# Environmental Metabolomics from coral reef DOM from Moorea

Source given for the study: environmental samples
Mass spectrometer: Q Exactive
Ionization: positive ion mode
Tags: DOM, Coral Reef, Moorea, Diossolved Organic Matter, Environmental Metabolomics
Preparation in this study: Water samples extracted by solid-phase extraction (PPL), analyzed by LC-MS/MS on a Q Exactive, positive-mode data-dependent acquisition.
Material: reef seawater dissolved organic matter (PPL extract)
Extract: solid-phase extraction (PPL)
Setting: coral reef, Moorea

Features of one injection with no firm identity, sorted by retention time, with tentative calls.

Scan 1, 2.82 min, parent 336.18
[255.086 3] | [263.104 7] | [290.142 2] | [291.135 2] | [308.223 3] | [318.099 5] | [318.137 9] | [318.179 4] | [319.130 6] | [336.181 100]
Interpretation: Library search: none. No confident formula.

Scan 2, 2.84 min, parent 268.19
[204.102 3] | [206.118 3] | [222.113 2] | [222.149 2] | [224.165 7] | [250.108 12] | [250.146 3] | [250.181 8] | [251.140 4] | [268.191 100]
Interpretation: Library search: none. No confident formula.

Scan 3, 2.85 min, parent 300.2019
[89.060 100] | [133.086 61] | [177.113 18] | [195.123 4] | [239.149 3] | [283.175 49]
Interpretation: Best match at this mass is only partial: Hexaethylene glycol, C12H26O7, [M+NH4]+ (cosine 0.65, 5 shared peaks). No confident formula. By mass alone: 89.060 C4H9O2+. Possible markers: 89.060 (polyethylene glycol unit).
